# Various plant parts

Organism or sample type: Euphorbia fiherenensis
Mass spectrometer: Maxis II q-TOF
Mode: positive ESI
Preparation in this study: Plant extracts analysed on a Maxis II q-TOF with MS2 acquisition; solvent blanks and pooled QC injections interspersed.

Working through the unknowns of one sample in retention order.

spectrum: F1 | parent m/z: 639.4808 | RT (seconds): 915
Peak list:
> 313.2701(100%) "C19H37O3+"
> 621.4753(72%) "C37H65O7+"
> 275.2019(55%) "C18H27O2+"
> 383.2439(51%) "C21H35O6+"
> 133.1024(44%) "C10H13+"
> 605.4793(28%)
> 349.2366(26%) "C21H33O4+"
> 587.4725(21%)
> 578.4495(19%)
> 97.0304(19%)
Call: Ion formula probably C37H67O8+. This ion alone may not settle the call. (p = 0.83)

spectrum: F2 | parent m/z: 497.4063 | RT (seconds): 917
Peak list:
> 335.3304(100%) "C23H43O+"
> 353.3401(79%) "C23H45O2+"
> 419.3477(72%)
> 317.3195(71%) "C23H41+"
> 318.3241(71%)
> 155.0720(70%)
> 479.3690(65%)
> 354.3463(59%)
> 336.3266(55%) "C22H42NO+"
> 191.1810(47%)
Call: Ion formula probably C32H53N2O2+. This ion alone may not settle the call. (p = 0.78)

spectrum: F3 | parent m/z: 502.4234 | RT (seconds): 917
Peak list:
> 425.3778(100%) "C30H49O+"
> 407.3642(57%) "C30H47+"
> 247.2042(36%) "C17H27O+"
> 467.3863(23%) "C32H51O2+"
> 426.3792(21%)
> 191.1804(18%)
> 259.2047(17%) "C18H27O+"
> 461.3447(15%)
> 203.1808(14%)
> 217.1984(11%)
Call: Ion formula probably C32H56NO3+. Likely class: Prenol lipids. (p = 0.78)

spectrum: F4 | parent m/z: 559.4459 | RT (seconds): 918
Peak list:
> 409.3812(100%)
> 203.1800(13%)
> 137.1291(12%)
> 231.2113(11%) "C17H27+"
> 123.1199(9%)
> 271.2511(8%)
> 257.2249(7%) "C19H29+"
> 177.1599(5%)
> 542.3863(5%)
> 191.1790(5%)
Call: Ion formula probably C34H59N2O4+. This ion alone may not settle the call. (p = 0.70)

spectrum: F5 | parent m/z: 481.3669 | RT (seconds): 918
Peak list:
> 481.3668(100%) "C32H49O3+ (precursor)"
> 421.3426(20%) "C30H45O+"
> 463.3717(12%)
> 422.3473(6%)
> 439.3599(5%) "C30H47O2+"
> 465.3565(4%)
> 191.1798(4%)
> 109.1026(4%) "C8H13+"
> 277.1840(4%)
> 217.1916(3%)
Call: Ion formula probably C32H49O3+. A better scan would help confirm this. (p = 0.86)

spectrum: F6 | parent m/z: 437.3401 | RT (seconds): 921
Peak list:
> 437.3417(100%) "C30H45O2+ (precursor)"
> 339.3026(13%) "C25H39+"
> 229.1949(10%) "C17H25+"
> 109.1014(5%) "C8H13+"
> 269.2288(5%) "C20H29+"
> 191.1797(4%)
> 271.2418(4%) "C20H31+"
> 217.1937(3%) "C16H25+"
> 340.3103(3%)
> 419.3374(2%)
Call: Ion formula probably C30H45O2+. (p = 0.82)

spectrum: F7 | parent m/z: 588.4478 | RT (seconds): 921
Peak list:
> 391.3553(100%) "C26H47O2+"
> 88.0757(58%)
> 331.3338(45%) "C24H43+"
> 213.0755(40%) "C10H13O5+"
> 451.3781(38%) "C28H51O4+"
> 373.3451(33%)
> 269.1367(16%) "C14H21O5+"
> 121.1027(14%)
> 392.3669(13%)
> 399.2723(12%) "C22H39O6+"
Call: Ion formula probably C32H62NO8+. A better scan would help confirm this. (p = 0.73)

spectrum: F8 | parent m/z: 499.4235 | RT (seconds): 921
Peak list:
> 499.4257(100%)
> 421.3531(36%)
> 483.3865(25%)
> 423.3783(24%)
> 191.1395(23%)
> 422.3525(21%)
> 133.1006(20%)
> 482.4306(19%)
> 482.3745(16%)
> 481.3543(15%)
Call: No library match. No confident formula.

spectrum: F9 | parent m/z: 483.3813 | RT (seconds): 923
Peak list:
> 483.3815(100%) "C32H51O3+ (precursor)"
> 465.3693(12%) "C32H49O2+"
> 423.3587(10%) "C30H47O+"
> 191.1813(6%)
> 233.1886(4%) "C16H25O+"
> 109.1026(3%) "C8H13+"
> 405.3450(3%)
> 137.1324(3%) "C10H17+"
> 95.0859(3%) "C7H11+"
> 365.3138(3%)
Call: The ion is C32H51O3+. Likely class: Prenol lipids. A better scan would help confirm this. (p = 0.97)

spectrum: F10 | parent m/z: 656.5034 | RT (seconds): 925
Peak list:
> 239.1279(100%) "C13H19O4+"
> 111.0797(46%) "C7H11O+"
> 365.2309(46%)
> 313.2705(37%) "C19H37O3+"
> 467.3704(34%) "C28H51O5+"
> 291.1993(28%)
> 495.3739(27%)
> 521.3820(24%)
> 603.4614(23%) "C37H63O6+"
> 183.1028(22%) "C10H15O3+"
Call: Ion formula probably C37H70NO8+. (p = 0.75)

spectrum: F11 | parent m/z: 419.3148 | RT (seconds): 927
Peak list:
> 149.0232(100%) "C8H5O3+"
> 85.1018(33%) "C6H13+"
> 127.1488(29%) "C9H19+"
> 167.0361(24%)
> 275.1669(21%) "C17H23O3+"
> 71.0866(16%) "C5H11+"
> 150.0311(10%)
> 293.1738(8%) "C17H25O4+"
> 191.1439(5%) "C13H19O+"
> 95.0547(4%)
Call: [M+H]+ of C26H42O4; a weak lead is Diisononyl phthalate, CC(C)CCCCCCOC(=O)c1ccccc1C(=O)OCCCCCCC(C)C or something close to it. Likely class: Benzene and substituted derivatives. (p = 0.61).
Ranked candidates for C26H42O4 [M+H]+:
Diisononyl phthalate, CC(C)CCCCCCOC(=O)c1ccccc1C(=O)OCCCCCCC(C)C 21%
Bis(3,5,5-trimethylhexyl) phthalate, CC(CCOC(=O)c1ccccc1C(=O)OCCC(C)CC(C)(C)C)CC(C)(C)C 6%
Di(2,6-dimethyl-4-heptyl) phthalate, CC(C)CC(CC(C)C)OC(=O)c1ccccc1C(=O)OC(CC(C)C)CC(C)C 3%
bis(4,6-dimethylheptyl) benzene-1,2-dicarboxylate, CC(C)CC(C)CCCOC(=O)c1ccccc1C(=O)OCCCC(C)CC(C)C 3%
something else 67%

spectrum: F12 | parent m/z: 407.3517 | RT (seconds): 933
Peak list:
> 407.3509(100%) "C26H47O3+ (precursor)"
> 141.0547(54%) "C7H9O3+"
> 389.3401(12%) "C26H45O2+"
> 125.0602(4%) "C7H9O2+"
> 390.3433(3%)
> 142.0556(2%)
> 97.0998(2%)
> 347.3337(2%)
> 371.3300(2%)
> 99.0446(2%)
Call: Ion C26H47O3+, likely [M+H]+ of C26H46O3; structure open. (p = 0.73).
Ranked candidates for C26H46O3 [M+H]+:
CC(C)CCCC(C)CCCC(C)CCCC1(C)CCC2=C(CCC(O)C2=O)O1 (in silico) 14%
2-heptadecyl-4-hydroxy-2,3,4,6,7,8-hexahydrochromen-5-one, CCCCCCCCCCCCCCCCCC1CC(O)C2=C(CCCC2=O)O1 9%
CC(=CCC1(O)C(O)=CC=CC1O)CCCC(C)CCCC(C)CCCC(C)C 4%
3-[(E)-docos-1-enyl]oxolane-2,5-dione, CCCCCCCCCCCCCCCCCCCCC=CC1CC(=O)OC1=O 3%
something else 70%

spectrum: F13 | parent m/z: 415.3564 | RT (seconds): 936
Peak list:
> 151.0755(100%) "C9H11O2+"
> 415.3574(75%) "C28H47O2+ (precursor)"
> 191.1059(21%) "C12H15O2+"
> 205.1213(14%) "C13H17O2+"
> 177.0892(12%) "C11H13O2+"
> 149.0953(11%) "C10H13O+"
> 152.0785(8%)
> 163.0756(7%) "C10H11O2+"
> 219.1368(5%) "C14H19O2+"
> 187.1105(4%) "C13H15O+"
Call: Ion formula probably C28H47O2+. Likely class: Prenol lipids. (p = 0.87).
Ranked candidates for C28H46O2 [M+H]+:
CC(C)=CCCC(C)CCCC(C)CCCC1(C)CCc2cc(O)c(C)c(C)c2O1 28%
CC(C)=CCCC(C)CCCC(C)CCCC1(C)CCc2c(C)c(O)cc(C)c2O1 13%
something else 59%

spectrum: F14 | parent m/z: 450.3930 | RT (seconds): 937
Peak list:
> 415.3563(100%) "C28H47O2+"
> 151.0749(40%) "C9H11O2+"
> 416.3607(22%)
> 191.1066(8%) "C12H15O2+"
> 177.0915(4%) "C11H13O2+"
> 205.1209(4%)
> 415.4150(4%)
> 149.0986(4%)
> 152.0817(3%)
> 433.3649(3%)
Call: Ion C28H52NO3+, likely [M+NH4]+ of C28H48O3; structure open. Likely class: Prenol lipids. (p = 0.88)

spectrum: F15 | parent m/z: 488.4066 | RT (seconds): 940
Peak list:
> 471.3838(100%) "C31H51O3+"
> 488.4077(83%) "C31H54NO3+ (precursor)"
> 439.3574(26%) "C30H47O2+"
> 472.3841(19%)
> 205.1961(17%) "C15H25+"
> 411.3663(16%)
> 437.3394(15%)
> 438.3438(11%)
> 453.3675(10%) "C31H49O2+"
> 471.4496(9%)
Call: Ion formula probably C31H54NO3+. A better scan would help confirm this. (p = 0.73)

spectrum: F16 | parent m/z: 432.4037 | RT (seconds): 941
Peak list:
> 397.3664(100%) "C25H49O3+"
> 323.3293(58%) "C22H43O+"
> 415.3765(37%) "C25H51O4+"
> 398.3693(17%)
> 305.3187(11%) "C22H41+"
> 341.3402(9%) "C22H45O2+"
> 324.3339(9%)
> 416.3787(8%)
> 95.0857(7%) "C7H11+"
> 109.0998(6%) "C8H13+"
Call: Probably MG 22:0, C25H50O4, as [M+NH4]+. (p = 0.78)

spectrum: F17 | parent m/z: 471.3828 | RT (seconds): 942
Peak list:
> 471.3829(100%) "C31H51O3+ (precursor)"
> 439.3577(69%) "C30H47O2+"
> 440.3582(10%)
> 454.3423(6%)
> 439.4105(5%)
> 453.3340(4%)
> 454.3703(4%)
> 205.2007(4%)
> 137.1355(4%)
> 203.1794(4%)
Call: The ion is C31H51O3+. A better scan would help confirm this. (p = 0.97)

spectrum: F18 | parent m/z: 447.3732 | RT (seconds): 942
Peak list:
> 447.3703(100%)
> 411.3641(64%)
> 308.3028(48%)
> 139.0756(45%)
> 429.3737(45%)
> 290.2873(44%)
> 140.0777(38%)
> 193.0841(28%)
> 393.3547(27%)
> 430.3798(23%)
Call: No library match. No confident formula.

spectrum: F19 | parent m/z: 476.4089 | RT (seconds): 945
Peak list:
> 425.3772(100%)
> 205.1950(59%) "C15H25+"
> 219.2113(36%) "C16H27+"
> 95.0850(25%) "C7H11+"
> 459.3805(23%) "C30H51O3+"
> 109.1016(23%) "C8H13+"
> 426.3810(19%)
> 163.1481(17%)
> 161.1328(13%)
> 191.1791(13%)
Call: The ion is C30H54NO3+. (p = 1.00)

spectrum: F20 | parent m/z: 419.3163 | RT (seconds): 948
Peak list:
> 149.0233(100%) "C8H5O3+"
> 127.1477(20%) "C9H19+"
> 223.1480(16%) "C17H19+"
> 183.1139(16%)
> 150.0246(15%)
> 85.1021(13%) "C6H13+"
> 217.1967(11%) "C16H25+"
> 161.1364(10%)
> 71.0857(8%) "C5H11+"
> 401.3450(7%)
Call: Ion C26H43O4+, likely [M+H]+ of C26H42O4; structure open. Likely class: Benzene and substituted derivatives. (p = 0.78).
Ranked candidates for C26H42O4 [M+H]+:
Diisononyl phthalate, CC(C)CCCCCCOC(=O)c1ccccc1C(=O)OCCCCCCC(C)C 16%
bis(4,6-dimethylheptyl) benzene-1,2-dicarboxylate, CC(C)CC(C)CCCOC(=O)c1ccccc1C(=O)OCCCC(C)CC(C)C 4%
Octyl decyl phthalate, CCCCCCCCCCOC(=O)c1ccccc1C(=O)OCCCCCCCC 3%
bis(4,5,5-trimethylhexyl) benzene-1,2-dicarboxylate, CC(CCCOC(=O)c1ccccc1C(=O)OCCCC(C)C(C)(C)C)C(C)(C)C 3%
something else 74%

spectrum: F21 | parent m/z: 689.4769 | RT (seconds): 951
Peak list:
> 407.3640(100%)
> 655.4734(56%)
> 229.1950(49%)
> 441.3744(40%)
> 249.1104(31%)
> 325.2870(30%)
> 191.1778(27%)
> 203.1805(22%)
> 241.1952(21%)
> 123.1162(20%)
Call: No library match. Tentative formulas, best first: C44H65O6+, score 0.21.

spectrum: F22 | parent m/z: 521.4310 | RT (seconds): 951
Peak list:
> 441.3729(100%)
> 473.3949(50%)
> 95.0863(17%) "C7H11+"
> 521.4308(15%) "C31H57N2O4+ (precursor)"
> 455.3844(12%)
> 481.3588(11%)
> 109.1025(9%) "C8H13+"
> 223.1625(9%) "C9H23N2O4+"
> 203.1763(8%)
> 217.1895(8%) "C11H25N2O2+"
Call: Ion formula probably C31H57N2O4+. (p = 0.57)

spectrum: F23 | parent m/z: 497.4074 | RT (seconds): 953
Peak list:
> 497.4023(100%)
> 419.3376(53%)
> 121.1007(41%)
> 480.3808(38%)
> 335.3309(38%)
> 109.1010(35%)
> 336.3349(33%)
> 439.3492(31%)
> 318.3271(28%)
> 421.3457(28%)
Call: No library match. Tentative formulas, best first: C27H53N4O4+, score 0.47. Mass differences fit NH3 to 480.3808.

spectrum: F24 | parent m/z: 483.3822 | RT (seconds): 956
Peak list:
> 483.3838(100%) "C32H51O3+ (precursor)"
> 423.3588(81%) "C30H47O+"
> 405.3488(53%) "C30H45+"
> 465.3709(51%) "C32H49O2+"
> 205.1972(32%)
> 393.3541(32%) "C29H45+"
> 219.1743(28%) "C15H23O+"
> 191.1785(22%)
> 177.1633(14%)
> 163.1497(12%)
Call: Ion C32H51O3+, likely [M+H]+ of C32H50O3; structure open. Likely class: Prenol lipids. (p = 0.86)

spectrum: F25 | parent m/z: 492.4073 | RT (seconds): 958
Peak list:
> 475.4013(100%)
> 371.3272(56%) "C26H43O+"
> 205.1938(36%) "C15H25+"
> 474.4016(21%)
> 417.3358(19%) "C27H45O3+"
> 95.0853(18%) "C7H11+"
> 401.3425(17%) "C27H45O2+"
> 476.4081(15%)
> 492.4040(14%) "C30H54NO4+ (precursor)"
> 109.0990(12%)
Call: Ion formula probably C30H54NO4+. This ion alone may not settle the call. (p = 0.54)

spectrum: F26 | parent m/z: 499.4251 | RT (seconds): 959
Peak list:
> 423.3620(100%) "C30H47O+"
> 499.4252(40%) "C32H55N2O2+ (precursor)"
> 421.3473(15%) "C30H45O+"
> 137.1307(9%) "C10H17+"
> 405.3499(6%)
> 193.1935(6%) "C14H25+"
> 422.3506(6%)
> 151.1472(5%) "C11H19+"
> 481.3691(5%)
> 179.1777(5%) "C13H23+"
Call: Ion formula probably C32H55N2O2+. A better scan would help confirm this. (p = 0.81)

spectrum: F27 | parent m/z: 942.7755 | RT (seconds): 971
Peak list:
> 463.3774(100%) "C29H51O4+"
> 445.3669(25%) "C29H49O3+"
> 464.3798(22%)
> 177.0916(10%) "C11H13O2+"
> 446.3712(4%)
> 427.3535(4%) "C29H47O2+"
> 463.4535(4%)
> 167.0691(3%)
> 139.0748(3%)
> 399.3582(2%)
Call: Ion C58H104NO8+, likely [2M+NH4]+ of C29H50O4; structure open. This ion alone may not settle the call. (p = 0.82)

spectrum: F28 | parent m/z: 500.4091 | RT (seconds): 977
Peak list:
> 500.4091(100%) "C32H54NO3+ (precursor)"
> 423.3607(89%) "C30H47O+"
> 483.3843(71%) "C32H51O3+"
> 191.1788(38%)
> 484.3818(17%) "C31H50NO3+"
> 465.3693(15%) "C32H49O2+"
> 424.3650(14%)
> 405.3479(11%) "C30H45+"
> 141.0910(9%) "C8H13O2+"
> 425.3387(9%) "C29H45O2+"
Call: Ion C32H54NO3+, likely [M+NH4]+ of C32H50O3; structure open. (p = 0.85)

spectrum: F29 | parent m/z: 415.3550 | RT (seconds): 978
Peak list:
> 369.3503(100%) "C27H45+"
> 205.1930(74%) "C15H25+"
> 415.3578(61%) "C28H47O2+ (precursor)"
> 329.3148(46%)
> 231.2104(45%) "C17H27+"
> 95.0852(42%) "C7H11+"
> 370.3529(38%)
> 109.0993(36%) "C8H13+"
> 151.1493(30%) "C11H19+"
> 119.0863(29%) "C9H11+"
Call: Ion formula probably C28H47O2+. (p = 0.69).
Ranked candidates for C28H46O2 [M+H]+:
Cholesterol Formate, CC(C)CCCC(C)C1CCC2C3CC=C4CC(OC=O)CCC4(C)C3CCC12C 46%
something else 54%

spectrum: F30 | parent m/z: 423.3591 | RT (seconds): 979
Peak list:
> 423.3607(100%) "C30H47O+ (precursor)"
> 381.3345(54%)
> 205.1935(16%) "C15H25+"
> 217.1945(12%) "C16H25+"
> 203.1786(11%)
> 382.3380(10%)
> 219.1728(10%) "C15H23O+"
> 405.3494(8%) "C30H45+"
> 109.1000(6%) "C8H13+"
> 123.1172(5%)
Call: The ion is C30H47O+. (p = 1.00)

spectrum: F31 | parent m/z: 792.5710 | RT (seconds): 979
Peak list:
> 184.0724(100%) "C5H15NO4P+"
> 792.5706(50%) "C42H83NO10P+ (precursor)"
> 337.2688(8%)
> 774.5575(8%) "C42H81NO9P+"
> 758.5870(6%)
> 185.0754(4%)
> 335.2482(3%)
> 86.0960(3%)
> 177.1112(3%)
> 333.2348(2%)
Call: Probably PC 34:1;O2, C42H82NO10P, as [M+H]+. (p = 0.74)

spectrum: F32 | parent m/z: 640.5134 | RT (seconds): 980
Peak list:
> 313.2717(100%) "C19H37O3+"
> 507.4028(44%) "C31H55O5+"
> 589.4797(39%)
> 259.2038(37%) "C18H27O+"
> 333.2411(33%) "C21H33O3+"
> 275.1985(23%) "C18H27O2+"
> 547.4327(22%) "C34H59O5+"
> 349.2356(15%) "C21H33O4+"
> 571.4696(11%)
> 241.1952(10%) "C18H25+"
Call: Ion formula probably C37H70NO7+. This ion alone may not settle the call. (p = 0.79)

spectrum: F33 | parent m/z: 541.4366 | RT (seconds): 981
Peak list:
> 88.0753(100%) "C4H10NO+"
> 541.4299(67%) "C34H57N2O3+ (precursor)"
> 483.3765(59%) "C32H51O3+"
> 465.3694(42%) "C32H49O2+"
> 423.3644(42%) "C30H47O+"
> 405.3554(41%) "C30H45+"
> 523.4645(21%)
> 203.1767(20%)
> 524.4443(17%)
> 149.1360(17%)
Call: Ion formula probably C34H57N2O3+. This ion alone may not settle the call. (p = 0.66)

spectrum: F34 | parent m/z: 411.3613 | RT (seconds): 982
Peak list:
> 411.3602(100%) "C29H47O+ (precursor)"
> 205.1933(18%) "C15H25+"
> 393.3494(14%) "C29H45+"
> 177.1638(13%)
> 193.1594(12%) "C13H21O+"
> 219.1742(11%) "C15H23O+"
> 203.1784(10%)
> 109.1021(10%) "C8H13+"
> 125.0981(10%)
> 95.0846(8%) "C7H11+"
Call: Ion C29H47O+, likely [M+H]+ of C29H46O; structure open. A better scan would help confirm this. (p = 0.70).
Ranked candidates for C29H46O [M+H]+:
CC1(C)CCC2CCC3(C)C(=CCC4C5(C)CCC(=O)C(C)(C)C5CCC43C)C2C1 19%
CC1CCC2(C)CCC3(C)C(=CCC4C5(C)CCC(=O)C(C)C5CCC43C)C2C1C 4%
something else 77%
